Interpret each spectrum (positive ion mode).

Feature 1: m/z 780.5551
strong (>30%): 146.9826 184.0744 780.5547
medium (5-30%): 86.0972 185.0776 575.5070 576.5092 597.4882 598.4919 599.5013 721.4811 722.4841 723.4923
Best ion formula, uncertain: C42H80NNaO8P+. tR 9.0 min.
Peak assignments: m/z 86.0972 C5H12N+; m/z 146.9826 C2H5NaO4P+; m/z 721.4811 C39H71NaO8P+ (C3H9N lost); m/z 723.4923 C39H73NaO8P+ (C3H7N lost); m/z 780.5547 precursor

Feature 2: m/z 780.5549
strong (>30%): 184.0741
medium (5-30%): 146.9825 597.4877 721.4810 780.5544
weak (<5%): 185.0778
Best ion formula, uncertain: C42H80NNaO8P+. Class: Glycerophospholipids. tR 9.2 min.
Peak assignments: m/z 146.9825 C2H5NaO4P+; m/z 721.4810 C39H71NaO8P+ (C3H9N lost); m/z 780.5544 precursor

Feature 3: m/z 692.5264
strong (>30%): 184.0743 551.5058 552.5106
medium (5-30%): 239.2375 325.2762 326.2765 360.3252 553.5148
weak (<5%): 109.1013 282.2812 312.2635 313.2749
Ion formula C37H75NO8P+; adduct and structure open. This scan alone may not settle the call. tR 9.2 min.
Peak assignments: m/z 109.1013 C8H13+; m/z 239.2375 C16H31O+; m/z 282.2812 C18H36NO+; m/z 313.2749 C19H37O3+; m/z 325.2762 C20H37O3+; m/z 360.3252 C24H42NO+; m/z 551.5058 C35H67O4+

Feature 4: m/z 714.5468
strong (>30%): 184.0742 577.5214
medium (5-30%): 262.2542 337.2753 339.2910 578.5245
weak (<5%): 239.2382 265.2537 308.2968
Ranked ion formulas (unconfirmed): C40H77NO7P+, score 0.34. tR 9.3 min.

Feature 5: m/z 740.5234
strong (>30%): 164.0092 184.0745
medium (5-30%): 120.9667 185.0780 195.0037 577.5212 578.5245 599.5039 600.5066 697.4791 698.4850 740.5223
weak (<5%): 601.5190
Best ion formula, uncertain: C39H76NNaO8P+. tR 9.3 min.
Peak assignments: m/z 164.0092 C2H8NNaO4P+; m/z 195.0037 C3H9NaO6P+; m/z 599.5039 C37H68NaO4+; m/z 601.5190 C37H70NaO4+; m/z 697.4791 C37H71NaO8P+ (C2H5N lost); m/z 740.5223 precursor

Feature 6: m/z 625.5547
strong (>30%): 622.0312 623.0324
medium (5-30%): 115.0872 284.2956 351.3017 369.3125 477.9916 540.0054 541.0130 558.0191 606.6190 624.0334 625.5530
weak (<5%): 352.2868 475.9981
Ion formula C37H73N2O5+; adduct and structure open. Some main peaks are unassigned, so the spectrum may be mixed. tR 9.4 min.

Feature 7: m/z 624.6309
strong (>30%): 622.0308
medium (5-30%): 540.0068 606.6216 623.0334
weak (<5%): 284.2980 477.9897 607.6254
Best ion formula, uncertain: C40H82NO3+. Some main peaks are unassigned, so the spectrum may be mixed. tR 9.5 min.

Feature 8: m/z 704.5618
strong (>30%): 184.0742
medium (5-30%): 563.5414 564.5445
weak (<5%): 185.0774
Best ion formula, uncertain: C39H79NO7P+. Class: Glycerophospholipids. tR 9.6 min.
Peak assignments: m/z 184.0742 C5H15NO4P+; m/z 563.5414 C37H71O3+

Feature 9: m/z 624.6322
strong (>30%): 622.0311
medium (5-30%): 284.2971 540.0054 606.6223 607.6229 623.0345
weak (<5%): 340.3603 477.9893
Best ion formula, uncertain: C40H82NO3+. Some main peaks are unassigned, so the spectrum may be mixed. tR 9.6 min.

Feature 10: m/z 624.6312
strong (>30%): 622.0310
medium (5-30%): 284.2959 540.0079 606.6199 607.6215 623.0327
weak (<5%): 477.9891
Best ion formula, uncertain: C40H82NO3+. Some main peaks are unassigned, so the spectrum may be mixed. tR 9.6 min.

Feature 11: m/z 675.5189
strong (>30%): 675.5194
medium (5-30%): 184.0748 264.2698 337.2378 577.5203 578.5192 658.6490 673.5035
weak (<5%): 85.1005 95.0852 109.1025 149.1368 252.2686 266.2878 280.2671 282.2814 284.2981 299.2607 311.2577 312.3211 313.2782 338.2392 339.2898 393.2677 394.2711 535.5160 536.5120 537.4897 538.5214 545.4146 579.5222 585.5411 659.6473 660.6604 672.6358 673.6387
Low-mass fragments fit 109.1025 C8H13+, 85.1005 C6H13+. tR 9.7 min.

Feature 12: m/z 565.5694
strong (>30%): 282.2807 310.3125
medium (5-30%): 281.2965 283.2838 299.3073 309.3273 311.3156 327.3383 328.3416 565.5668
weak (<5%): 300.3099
Likely N-[2-(hexadecanoylamino)ethyl]octadecanamide, CCCCCCCCCCCCCCCCCC(=O)NCCNC(=O)CCCCCCCCCCCCCCC or a close isomer (C36H72N2O2, [M+H]+). tR 9.9 min.
Peak assignments: m/z 281.2965 C18H37N2+; m/z 282.2807 C18H36NO+; m/z 299.3073 C18H39N2O+; m/z 309.3273 C20H41N2+; m/z 310.3125 C20H40NO+; m/z 327.3383 C20H43N2O+; m/z 565.5668 precursor
Candidates for C36H72N2O2 [M+H]+, with the chance of each: N-[2-(hexadecanoylamino)ethyl]octadecanamide, CCCCCCCCCCCCCCCCCC(=O)NCCNC(=O)CCCCCCCCCCCCCCC: 0.73; none of these: 0.27

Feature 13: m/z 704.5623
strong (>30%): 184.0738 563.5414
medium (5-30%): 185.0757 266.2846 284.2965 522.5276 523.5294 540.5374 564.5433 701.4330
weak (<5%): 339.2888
Best ion formula, uncertain: C39H79NO7P+. tR 10.0 min.
Peak assignments: m/z 184.0738 C5H15NO4P+; m/z 266.2846 C18H36N+; m/z 284.2965 C18H38NO+; m/z 339.2888 C21H39O3+; m/z 522.5276 C34H68NO2+; m/z 540.5374 C34H70NO3+; m/z 563.5414 C37H71O3+

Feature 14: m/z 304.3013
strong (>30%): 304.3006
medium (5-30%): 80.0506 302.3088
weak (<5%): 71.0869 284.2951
Likely Cetylpyridinium, CCCCCCCCCCCCCCCC[n+]1ccccc1 or a close isomer (C21H38N, [M]+). tR 10.1 min.
Peak assignments: m/z 71.0869 C5H11+; m/z 80.0506 C5H6N+; m/z 304.3006 precursor
Candidates for C21H38N [M]+, with the chance of each: Cetylpyridinium, CCCCCCCCCCCCCCCC[n+]1ccccc1: 0.46; none of these: 0.54

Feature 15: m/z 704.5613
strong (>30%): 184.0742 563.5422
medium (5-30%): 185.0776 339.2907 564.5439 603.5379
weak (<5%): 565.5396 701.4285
Best ion formula, uncertain: C39H79NO7P+. Class: Glycerophospholipids. tR 10.1 min.
Peak assignments: m/z 184.0742 C5H15NO4P+; m/z 339.2907 C21H39O3+; m/z 563.5422 C37H71O3+; m/z 603.5379 C39H71O4+

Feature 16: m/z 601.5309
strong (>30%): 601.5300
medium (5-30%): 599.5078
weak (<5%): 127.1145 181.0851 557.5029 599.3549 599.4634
Likely inorganic or metal-containing ion. This scan alone may not settle the call. tR 10.1 min.

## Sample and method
Organism or sample type: Homo sapiens
Mass spectrometer: maXis
Sample metadata: time: time point 8; extract: methanol; material: saliva
Title: SEED - Saliva Metabolomics
Accession: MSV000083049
